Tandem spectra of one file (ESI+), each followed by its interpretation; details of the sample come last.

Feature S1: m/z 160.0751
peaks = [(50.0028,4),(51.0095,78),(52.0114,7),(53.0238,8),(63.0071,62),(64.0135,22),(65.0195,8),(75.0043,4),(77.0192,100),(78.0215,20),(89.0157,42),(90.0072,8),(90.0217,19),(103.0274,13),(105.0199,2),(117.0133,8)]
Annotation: The ion is C10H10NO+. This scan alone may not settle the call. Some main peaks are unassigned, so the spectrum may be mixed. tR 1.5 min.

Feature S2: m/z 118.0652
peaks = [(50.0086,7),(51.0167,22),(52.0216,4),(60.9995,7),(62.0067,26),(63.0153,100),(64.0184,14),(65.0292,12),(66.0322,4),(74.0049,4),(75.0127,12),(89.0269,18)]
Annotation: Best ion formula, uncertain: C8H8N+. Some main peaks are unassigned, so the spectrum may be mixed. tR 1.4 min.

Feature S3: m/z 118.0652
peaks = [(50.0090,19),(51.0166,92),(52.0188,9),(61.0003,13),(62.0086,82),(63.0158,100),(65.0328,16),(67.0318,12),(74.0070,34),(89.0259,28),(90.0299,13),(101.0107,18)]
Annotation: Best ion formula, uncertain: C8H8N+. Some main peaks are unassigned, so the spectrum may be mixed. tR 1.4 min.

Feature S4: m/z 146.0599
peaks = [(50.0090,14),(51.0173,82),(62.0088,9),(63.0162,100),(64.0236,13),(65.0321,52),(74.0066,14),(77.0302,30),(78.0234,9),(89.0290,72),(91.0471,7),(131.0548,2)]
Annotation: The ion is C9H8NO+. This scan alone may not settle the call. Some main peaks are unassigned, so the spectrum may be mixed. tR 1.4 min.

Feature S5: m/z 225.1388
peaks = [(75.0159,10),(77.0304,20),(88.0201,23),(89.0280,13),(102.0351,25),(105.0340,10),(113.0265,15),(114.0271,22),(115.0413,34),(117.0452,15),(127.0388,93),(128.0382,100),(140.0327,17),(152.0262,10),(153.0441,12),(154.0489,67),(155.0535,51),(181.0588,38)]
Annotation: The ion is C15H17N2+. This scan alone may not settle the call. Some main peaks are unassigned, so the spectrum may be mixed. tR 1.4 min.

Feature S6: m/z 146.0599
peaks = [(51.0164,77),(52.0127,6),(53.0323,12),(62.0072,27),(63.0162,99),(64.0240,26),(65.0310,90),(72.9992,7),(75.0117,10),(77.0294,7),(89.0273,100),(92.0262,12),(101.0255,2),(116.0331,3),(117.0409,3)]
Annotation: The ion is C9H8NO+. This scan alone may not settle the call. Some main peaks are unassigned, so the spectrum may be mixed. tR 1.4 min.

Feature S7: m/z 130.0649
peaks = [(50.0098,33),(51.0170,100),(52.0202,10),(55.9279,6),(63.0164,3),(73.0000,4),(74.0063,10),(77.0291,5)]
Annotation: Best ion formula, uncertain: C9H8N+. Some main peaks are unassigned, so the spectrum may be mixed. tR 1.4 min.

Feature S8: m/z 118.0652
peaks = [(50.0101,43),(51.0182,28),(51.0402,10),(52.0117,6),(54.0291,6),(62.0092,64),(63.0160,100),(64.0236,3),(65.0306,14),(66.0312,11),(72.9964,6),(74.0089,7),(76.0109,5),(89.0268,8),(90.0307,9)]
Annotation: Best ion formula, uncertain: C8H8N+. Some main peaks are unassigned, so the spectrum may be mixed. tR 1.4 min.

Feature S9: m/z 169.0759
peaks = [(51.0232,56,"C4H3+"),(53.0375,11,"C4H5+"),(55.0540,23),(62.0153,30),(63.0222,100,"C5H3+"),(65.0404,11),(74.0123,17),(75.0230,53),(76.0302,37),(77.0369,29,"C6H5+"),(88.0279,21),(89.0387,80,"C7H5+"),(90.0390,16),(101.0367,12,"C8H5+"),(102.0441,27),(113.0386,25,"C9H5+"),(115.0537,26,"C9H7+"),(140.0486,12,"C10H6N+")]
Annotation: [M+H]+ of C11H8N2; best candidate, uncertain: Norharman, c1ccc2c(c1)[nH]c1cnccc12. Confidence 0.51. tR 1.5 min.
Chance of each structure for C11H8N2 [M+H]+: Norharman, c1ccc2c(c1)[nH]c1cnccc12 (0.51); C1=Cc2c[nH]c3cccc(c23)C=N1 (0.04); not listed (0.45)

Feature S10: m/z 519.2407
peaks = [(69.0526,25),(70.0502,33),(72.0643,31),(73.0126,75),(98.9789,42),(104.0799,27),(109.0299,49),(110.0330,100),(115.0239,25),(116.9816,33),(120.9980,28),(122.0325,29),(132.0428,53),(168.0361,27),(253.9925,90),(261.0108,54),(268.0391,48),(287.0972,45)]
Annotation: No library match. No confident formula. Low-mass fragments fit 110.0330 C4H4N3O+, 104.0799 C3H10N3O+. tR 1.5 min.

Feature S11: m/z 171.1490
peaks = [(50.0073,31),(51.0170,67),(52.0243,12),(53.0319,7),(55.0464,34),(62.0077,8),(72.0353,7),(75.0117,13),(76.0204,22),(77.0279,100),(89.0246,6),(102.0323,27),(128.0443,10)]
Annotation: Best ion formula, uncertain: C9H19N2O+. This scan alone may not settle the call. Some main peaks are unassigned, so the spectrum may be mixed. tR 1.5 min.

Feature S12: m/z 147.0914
peaks = [(51.0224,100,"C4H3+"),(52.0283,6),(53.0257,4),(53.0396,5,"C4H5+"),(62.0160,7),(63.0238,11,"C5H3+"),(64.0139,7),(68.0482,4),(75.0215,7),(77.0384,42,"C6H5+"),(78.0333,13,"C5H4N+"),(78.0490,4),(79.0388,10),(89.0408,6),(90.0437,7),(91.0535,4),(104.0495,18,"C7H6N+"),(105.0413,4)]
Annotation: [M+H]+ of C9H10N2; best candidate, uncertain: Dimethylbenzimidazole, Cc1cc2nc[nH]c2cc1C. Confidence 0.50. tR 1.5 min.
Chance of each structure for C9H10N2 [M+H]+: Dimethylbenzimidazole, Cc1cc2nc[nH]c2cc1C (0.50); 1,3-Dimethylpyrrolo[1,2-a]pyrazine, Cc1cn2cccc2c(C)n1 (0.06); 3,4-Dimethylpyrrolo[1,2-a]pyrazine, Cc1ncc2cccn2c1C (0.05); not listed (0.39)

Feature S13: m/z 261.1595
peaks = [(57.0461,11,"C2H5N2+"),(65.0365,38),(67.0453,13),(75.0210,21),(77.0375,100,"C6H5+"),(79.0547,17,"C6H7+"),(85.0388,33,"C3H5N2O+"),(86.0957,33,"C5H12N+"),(91.0544,66,"C7H7+"),(92.0455,11),(103.0531,52,"C8H7+"),(115.0517,16),(115.0713,14),(119.0732,24),(140.0076,15),(140.0487,32,"C10H6N+"),(154.0590,23),(166.0488,12)]
Annotation: C15H21N2O2+; most likely C15H20N2O2 as [M+H]+. No structure assigned. This scan alone may not settle the call. Confidence 0.75. tR 1.5 min.

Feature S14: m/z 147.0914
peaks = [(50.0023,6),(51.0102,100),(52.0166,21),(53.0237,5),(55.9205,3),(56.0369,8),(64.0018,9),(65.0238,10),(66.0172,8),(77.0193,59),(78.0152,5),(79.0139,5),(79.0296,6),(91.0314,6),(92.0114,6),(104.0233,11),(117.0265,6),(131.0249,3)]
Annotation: The ion is C9H11N2+. This ion alone may not settle the call. Some main peaks are unassigned, so the spectrum may be mixed. tR 1.5 min.

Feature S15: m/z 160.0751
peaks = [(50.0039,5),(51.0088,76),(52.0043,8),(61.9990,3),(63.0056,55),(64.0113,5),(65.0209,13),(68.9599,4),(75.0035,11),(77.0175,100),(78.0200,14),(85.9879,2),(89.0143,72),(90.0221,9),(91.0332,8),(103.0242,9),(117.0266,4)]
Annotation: The ion is C10H10NO+. This scan alone may not settle the call. Some main peaks are unassigned, so the spectrum may be mixed. tR 1.5 min.

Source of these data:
Sample origin: Antarctic bacteria
Mass spectrometer: Agilent QTOF
Medium: M2
Treatment: lipopolysaccharide (LPS)
Title: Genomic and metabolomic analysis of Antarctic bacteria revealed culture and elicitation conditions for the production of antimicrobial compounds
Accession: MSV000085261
